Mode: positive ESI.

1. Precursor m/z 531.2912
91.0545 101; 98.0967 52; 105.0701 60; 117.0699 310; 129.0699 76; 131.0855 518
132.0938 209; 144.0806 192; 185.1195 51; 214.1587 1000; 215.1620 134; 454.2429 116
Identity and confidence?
Fragments with one fitting formula: 144.0806 C10H10N+, 131.0855 C10H11+, 129.0699 C10H9+, 117.0699 C9H9+, 105.0701 C8H9+, 98.0967 C6H12N+, 91.0545 C7H7+. Eluted at 2.8 min.

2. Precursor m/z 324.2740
55.0550 80 C4H7+; 57.0706 228 C4H9+; 59.0498 1000 C3H7O+; 67.0548 86 C5H7+; 69.0705 67 C5H9+; 71.0861 79 C5H11+
79.0547 69 C6H7+; 81.0704 86 C6H9+; 83.0859 50 C6H11+; 88.0397 156; 93.0703 48 C7H9+; 95.0859 96 C7H11+
97.1014 51 C7H13+; 105.0700 51 C8H9+; 107.0857 54 C8H11+; 109.1015 75 C8H13+; 115.1117 130 C7H15O+; 117.0909 63 C6H13O2+
121.1013 61 C9H13+; 163.1113 55 C11H15O+; 172.9525 68; 173.1535 170 C10H21O2+; 293.2105 261; 307.2498 149
Which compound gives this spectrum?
Best ion formula, uncertain: C16H38NO5+. This ion alone may not settle the call. Eluted at 2.8 min.

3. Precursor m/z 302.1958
55.0185 354 C3H3O+; 55.0549 85 C4H7+; 57.0705 132 C4H9+; 60.0451 109 C2H6NO+; 67.0548 105 C5H7+; 69.0704 148 C5H9+
73.0289 89 C3H5O2+; 81.0703 130 C6H9+; 84.0448 679 C4H6NO+; 91.0546 68 C7H7+; 93.0703 55 C7H9+; 95.0858 110 C7H11+
100.0395 187 C4H6NO2+; 102.0552 285 C4H8NO2+; 105.0337 226 C7H5O+; 105.0700 55 C8H9+; 109.1014 110 C8H13+; 113.0598 314 C6H9O2+
119.0857 64 C9H11+; 121.1010 58 C9H13+; 126.0547 94 C6H8NO2+; 133.1010 85 C10H13+; 147.1165 67 C11H15+; 154.0497 141 C7H8NO3+
156.1014 75 C8H14NO2+; 158.1173 845 C8H16NO2+; 159.1206 78; 228.1226 1000 C11H18NO4+ (C4H10O lost); 229.1259 117; 255.2098 208
268.2993 179; 274.2005 190; 282.2785 269; 283.2817 95; 284.2937 94; 300.3255 75
What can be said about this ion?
C15H28NO5+; most likely C15H27NO5 as [M+H]+. No structure assigned. Eluted at 2.8 min.

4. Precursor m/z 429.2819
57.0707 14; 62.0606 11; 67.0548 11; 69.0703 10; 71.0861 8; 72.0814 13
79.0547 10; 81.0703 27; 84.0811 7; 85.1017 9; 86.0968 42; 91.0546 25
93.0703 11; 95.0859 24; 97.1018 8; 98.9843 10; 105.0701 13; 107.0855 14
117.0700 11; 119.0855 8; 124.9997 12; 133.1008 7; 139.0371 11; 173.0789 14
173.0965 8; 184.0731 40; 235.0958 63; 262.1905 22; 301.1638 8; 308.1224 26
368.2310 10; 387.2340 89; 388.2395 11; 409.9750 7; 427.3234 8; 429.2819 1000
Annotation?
Fragments with one fitting formula: 133.1008 C10H13+, 119.0855 C9H11+, 117.0700 C9H9+, 107.0855 C8H11+, 105.0701 C8H9+, 97.1018 C7H13+, 95.0859 C7H11+, 93.0703 C7H9+, 91.0546 C7H7+, 86.0968 C5H12N+, 85.1017 C6H13+, 84.0811 C5H10N+, 81.0703 C6H9+, 79.0547 C6H7+, 72.0814 C4H10N+, 71.0861 C5H11+, 69.0703 C5H9+, 67.0548 C5H7+, 62.0606 C2H8NO+. Possible markers: 91.0546 (benzyl or tropylium). Eluted at 2.8 min.

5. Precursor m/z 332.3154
56.0502 109 C3H6N+; 57.0706 116 C4H9+; 58.0659 61 C3H8N+; 60.0451 21 C2H6NO+; 67.0548 21 C5H7+; 69.0705 24 C5H9+
71.0861 65 C5H11+; 73.0654 52 C4H9O+; 74.0606 111 C3H8NO+; 81.0703 32 C6H9+; 85.1016 31 C6H13+; 86.0603 14 C4H8NO+
88.0760 316 C4H10NO+; 93.0704 17 C7H9+; 95.0859 37 C7H11+; 105.0701 23 C8H9+; 107.0859 21 C8H11+; 109.1010 24 C8H13+
118.0863 70 C5H12NO2+; 121.1012 25 C9H13+; 122.0811 93 C4H12NO3+; 133.1010 19 C10H13+; 135.0801 21; 137.0957 19 C9H13O+
143.0853 15; 147.1165 14 C11H15+; 157.1009 13; 199.1473 25; 255.2105 49; 269.1892 14
284.2941 262; 285.2979 45; 291.1942 25; 301.2155 50; 314.3051 20 C19H40NO2+ (H2O lost); 332.3150 1000 precursor
Annotation?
Best ion formula, uncertain: C19H42NO3+. This scan alone may not settle the call. Eluted at 2.8 min.
Structure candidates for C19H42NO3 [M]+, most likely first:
  CCCCCCCCCCCCCCC[N+](O)(CCO)CCO (in silico) (0.10)
  other (0.90)

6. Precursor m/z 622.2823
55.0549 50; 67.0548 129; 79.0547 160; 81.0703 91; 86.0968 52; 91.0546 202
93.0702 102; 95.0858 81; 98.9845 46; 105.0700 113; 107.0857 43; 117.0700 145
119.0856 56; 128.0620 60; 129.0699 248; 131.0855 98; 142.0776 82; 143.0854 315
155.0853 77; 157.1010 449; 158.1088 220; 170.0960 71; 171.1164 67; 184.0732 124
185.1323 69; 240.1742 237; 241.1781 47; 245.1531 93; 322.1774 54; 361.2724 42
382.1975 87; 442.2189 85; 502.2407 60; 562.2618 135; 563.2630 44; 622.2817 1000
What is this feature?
Mass differences fit C2H4O2 to 562.2618, C6H12O6 to 442.2189. Fragments with one fitting formula: 157.1010 C12H13+, 155.0853 C12H11+, 143.0854 C11H11+, 131.0855 C10H11+, 129.0699 C10H9+, 119.0856 C9H11+, 117.0700 C9H9+, 107.0857 C8H11+, 105.0700 C8H9+, 95.0858 C7H11+, 93.0702 C7H9+, 91.0546 C7H7+, 86.0968 C5H12N+, 81.0703 C6H9+, 79.0547 C6H7+, 67.0548 C5H7+, 55.0549 C4H7+. Possible markers: 91.0546 (benzyl or tropylium). Eluted at 2.8 min.

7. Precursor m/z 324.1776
55.0550 133 C4H7+; 57.0706 256 C4H9+; 59.0498 280 C3H7O+; 67.0547 133 C5H7+; 69.0704 96 C5H9+; 71.0862 114 C5H11+
79.0545 96 C6H7+; 81.0703 183 C6H9+; 83.0860 73 C6H11+; 85.0651 29 C5H9O+; 88.0396 185 C3H6NO2+; 89.0601 69 C4H9O2+
91.0546 53 C7H7+; 93.0703 88 C7H9+; 95.0494 50 C6H7O+; 95.0860 149 C7H11+; 97.1014 55 C7H13+; 99.0807 30 C6H11O+
105.0700 61 C8H9+; 107.0858 95 C8H11+; 109.0652 27 C7H9O+; 109.1012 73 C8H13+; 119.0852 46 C9H11+; 121.0648 46 C8H9O+
121.1010 27 C9H13+; 123.0802 25 C8H11O+; 154.9416 53; 172.9523 67; 173.1534 51 C10H21O2+; 182.1172 64 C10H16NO2+
195.1225 42 C8H19O5+; 275.2005 65; 291.1955 25; 293.2104 387; 307.2508 27; 324.1774 1000 precursor
Annotation?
C15H27NNaO5+; most likely C15H27NO5 as [M+Na]+. No structure assigned. This ion alone may not settle the call. Eluted at 2.9 min.

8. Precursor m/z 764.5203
55.0549 68 C4H7+; 57.0706 162 C4H9+; 60.0815 65 C3H10N+; 67.0548 195 C5H7+; 69.0704 64 C5H9+; 70.0657 73 C4H8N+
71.0861 113 C5H11+; 79.0547 144 C6H7+; 81.0703 160 C6H9+; 83.0860 40 C6H11+; 84.0812 55 C5H10N+; 85.1016 53 C6H13+
86.0968 379 C5H12N+; 87.1001 50; 91.0546 239 C7H7+; 93.0702 101 C7H9+; 95.0858 146 C7H11+; 98.9844 49 H4O4P+
105.0701 99 C8H9+; 109.1013 62 C8H13+; 117.0700 68 C9H9+; 119.0856 62 C9H11+; 124.9998 214 C2H6O4P+; 131.0855 79 C10H11+
184.0732 1000 C5H15NO4P+; 185.0768 170; 186.0775 79; 623.5019 507; 624.5049 184; 625.5132 77
What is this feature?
Best ion formula, uncertain: C43H75NO8P+. Eluted at 2.9 min.

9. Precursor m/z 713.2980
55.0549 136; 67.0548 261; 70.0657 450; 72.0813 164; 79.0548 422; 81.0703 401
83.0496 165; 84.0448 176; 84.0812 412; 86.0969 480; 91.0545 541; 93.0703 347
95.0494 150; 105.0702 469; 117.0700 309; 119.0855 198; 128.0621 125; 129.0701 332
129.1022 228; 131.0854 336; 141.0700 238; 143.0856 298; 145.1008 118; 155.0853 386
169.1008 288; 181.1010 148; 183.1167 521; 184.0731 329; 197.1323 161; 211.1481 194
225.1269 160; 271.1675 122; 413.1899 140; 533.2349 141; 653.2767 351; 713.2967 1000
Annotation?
Candidate ion formulas, none certain: C29H49N2O18+ 0.52. If C29H49N2O18+: assigned ions: 653.2767 C27H45N2O16+, 533.2349 C23H37N2O12+, 225.1269 C16H17O+, 211.1481 C16H19+, 197.1323 C15H17+, 183.1167 C14H15+, 181.1010 C14H13+, 169.1008 C13H13+, 155.0853 C12H11+, 145.1008 C11H13+, 143.0856 C11H11+, 141.0700 C11H9+, 131.0854 C10H11+, 129.1022 C6H13N2O+, 129.0701 C10H9+, 119.0855 C9H11+, 117.0700 C9H9+, 105.0702 C8H9+, 95.0494 C6H7O+, 93.0703 C7H9+, 91.0545 C7H7+, 86.0969 C5H12N+, 84.0812 C5H10N+, 84.0448 C4H6NO+, 83.0496 C5H7O+, 81.0703 C6H9+, 79.0548 C6H7+, 72.0813 C4H10N+, 70.0657 C4H8N+, 67.0548 C5H7+, 55.0549 C4H7+. Mass differences fit C2H4O2 to 653.2767, C6H12O6 to 533.2349. Eluted at 2.9 min.

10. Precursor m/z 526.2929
55.0549 91 C4H7+; 57.0342 119 C3H5O+; 57.0706 241 C4H9+; 60.0450 128 C2H6NO+; 67.0548 327 C5H7+; 69.0704 106 C5H9+
71.0860 188 C5H11+; 79.0547 287 C6H7+; 81.0703 240 C6H9+; 83.0860 53 C6H11+; 85.1015 107 C6H13+; 88.0397 690 C3H6NO2+
91.0546 293 C7H7+; 93.0702 188 C7H9+; 95.0858 205 C7H11+; 97.1016 49 C7H13+; 98.9844 309 H4O4P+; 104.1072 48 C5H14NO+
105.0701 143 C8H9+; 106.0500 278 C3H8NO3+; 107.0857 65 C8H11+; 109.1015 73 C8H13+; 117.0699 94 C9H9+; 119.0856 117 C9H11+
121.1016 53 C9H13+; 129.0698 48 C10H9+; 131.0854 77 C10H11+; 155.0102 264 C3H8O5P+; 173.0213 52 C3H10O6P+; 184.0733 57 C5H15NO4P+
341.3042 815; 342.3077 174; 354.3014 69 C21H40NO3+; 385.2727 1000; 386.2766 247; 421.2707 182 C21H42O6P+
Identity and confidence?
Best ion formula, uncertain: C27H45NO7P+. Eluted at 2.9 min.

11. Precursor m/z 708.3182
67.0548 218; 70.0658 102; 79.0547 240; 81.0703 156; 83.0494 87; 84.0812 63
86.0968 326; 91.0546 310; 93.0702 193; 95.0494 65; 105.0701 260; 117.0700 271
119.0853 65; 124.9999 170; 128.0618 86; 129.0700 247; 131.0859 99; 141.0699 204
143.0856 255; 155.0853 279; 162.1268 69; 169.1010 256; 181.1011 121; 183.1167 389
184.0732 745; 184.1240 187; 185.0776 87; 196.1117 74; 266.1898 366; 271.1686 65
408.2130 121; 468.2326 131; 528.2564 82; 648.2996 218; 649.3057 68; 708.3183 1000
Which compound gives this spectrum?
Mass differences fit C2H4O2 to 648.2996, C6H12O6 to 528.2564. Fragments with one fitting formula: 169.1010 C13H13+, 155.0853 C12H11+, 143.0856 C11H11+, 141.0699 C11H9+, 131.0859 C10H11+, 129.0700 C10H9+, 119.0853 C9H11+, 117.0700 C9H9+, 105.0701 C8H9+, 95.0494 C6H7O+, 93.0702 C7H9+, 91.0546 C7H7+, 86.0968 C5H12N+, 84.0812 C5H10N+, 83.0494 C5H7O+, 81.0703 C6H9+, 79.0547 C6H7+, 70.0658 C4H8N+, 67.0548 C5H7+. Possible markers: 91.0546 (benzyl or tropylium). Eluted at 2.9 min.

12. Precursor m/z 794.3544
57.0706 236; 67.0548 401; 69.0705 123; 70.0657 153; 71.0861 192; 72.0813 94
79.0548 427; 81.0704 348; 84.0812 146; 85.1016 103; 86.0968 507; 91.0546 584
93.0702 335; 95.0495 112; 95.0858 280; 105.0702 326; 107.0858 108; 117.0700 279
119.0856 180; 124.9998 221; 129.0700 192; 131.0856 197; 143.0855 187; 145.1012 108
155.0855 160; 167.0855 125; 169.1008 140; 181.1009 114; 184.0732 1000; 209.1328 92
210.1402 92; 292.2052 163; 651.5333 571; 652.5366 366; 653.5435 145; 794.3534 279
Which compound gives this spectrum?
Fragments with one fitting formula: 169.1008 C13H13+, 155.0855 C12H11+, 145.1012 C11H13+, 143.0855 C11H11+, 131.0856 C10H11+, 129.0700 C10H9+, 119.0856 C9H11+, 117.0700 C9H9+, 107.0858 C8H11+, 105.0702 C8H9+, 95.0858 C7H11+, 95.0495 C6H7O+, 93.0702 C7H9+, 91.0546 C7H7+, 86.0968 C5H12N+, 85.1016 C6H13+, 84.0812 C5H10N+, 81.0704 C6H9+, 79.0548 C6H7+, 72.0813 C4H10N+, 71.0861 C5H11+, 70.0657 C4H8N+, 69.0705 C5H9+, 67.0548 C5H7+, 57.0706 C4H9+. Possible markers: 91.0546 (benzyl or tropylium), 70.0657 (proline immonium). Eluted at 2.9 min.

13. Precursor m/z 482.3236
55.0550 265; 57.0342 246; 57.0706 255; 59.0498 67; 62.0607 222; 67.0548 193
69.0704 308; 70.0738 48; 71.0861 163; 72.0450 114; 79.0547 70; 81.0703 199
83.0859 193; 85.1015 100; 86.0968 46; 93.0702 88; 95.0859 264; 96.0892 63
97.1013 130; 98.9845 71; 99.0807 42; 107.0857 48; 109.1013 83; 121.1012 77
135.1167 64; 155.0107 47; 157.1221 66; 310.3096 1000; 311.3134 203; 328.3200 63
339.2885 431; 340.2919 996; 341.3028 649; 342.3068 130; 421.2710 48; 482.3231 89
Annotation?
Ion formula C23H49NO7P+; adduct and structure open. Eluted at 2.9 min.

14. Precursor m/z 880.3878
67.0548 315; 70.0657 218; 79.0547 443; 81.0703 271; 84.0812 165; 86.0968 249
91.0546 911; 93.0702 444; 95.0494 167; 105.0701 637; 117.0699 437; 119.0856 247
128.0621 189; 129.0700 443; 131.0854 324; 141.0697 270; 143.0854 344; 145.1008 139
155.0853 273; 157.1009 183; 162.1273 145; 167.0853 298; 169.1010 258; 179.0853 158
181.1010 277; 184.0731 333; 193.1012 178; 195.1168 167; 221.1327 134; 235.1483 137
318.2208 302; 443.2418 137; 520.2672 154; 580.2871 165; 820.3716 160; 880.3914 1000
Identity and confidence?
Mass differences fit C2H4O2 to 820.3716. Fragments with one fitting formula: 169.1010 C13H13+, 157.1009 C12H13+, 155.0853 C12H11+, 143.0854 C11H11+, 141.0697 C11H9+, 131.0854 C10H11+, 129.0700 C10H9+, 119.0856 C9H11+, 117.0699 C9H9+, 105.0701 C8H9+, 95.0494 C6H7O+, 93.0702 C7H9+, 91.0546 C7H7+, 86.0968 C5H12N+, 84.0812 C5H10N+, 81.0703 C6H9+, 79.0547 C6H7+, 70.0657 C4H8N+, 67.0548 C5H7+. Possible markers: 91.0546 (benzyl or tropylium), 84.0812 (lysine or pipecolate immonium), 70.0657 (proline immonium). Eluted at 2.9 min.

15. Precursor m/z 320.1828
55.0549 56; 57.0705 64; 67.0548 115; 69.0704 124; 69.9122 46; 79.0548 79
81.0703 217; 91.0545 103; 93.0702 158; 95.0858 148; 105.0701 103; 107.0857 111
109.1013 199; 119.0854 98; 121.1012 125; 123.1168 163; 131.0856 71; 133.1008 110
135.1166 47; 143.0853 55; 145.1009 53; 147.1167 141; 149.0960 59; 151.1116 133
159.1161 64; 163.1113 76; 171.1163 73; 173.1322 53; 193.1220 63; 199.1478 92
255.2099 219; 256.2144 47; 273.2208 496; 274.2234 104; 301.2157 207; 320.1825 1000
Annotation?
Fragments with one fitting formula: 147.1167 C11H15+, 135.1166 C10H15+, 133.1008 C10H13+, 123.1168 C9H15+, 121.1012 C9H13+, 119.0854 C9H11+, 109.1013 C8H13+, 107.0857 C8H11+, 105.0701 C8H9+, 95.0858 C7H11+, 93.0702 C7H9+, 91.0545 C7H7+, 81.0703 C6H9+, 79.0548 C6H7+, 69.0704 C5H9+, 67.0548 C5H7+, 57.0705 C4H9+, 55.0549 C4H7+. Possible markers: 91.0545 (benzyl or tropylium). Eluted at 3.0 min.

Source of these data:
Instrument: Q Exactive Plus
Run type: blank
Method: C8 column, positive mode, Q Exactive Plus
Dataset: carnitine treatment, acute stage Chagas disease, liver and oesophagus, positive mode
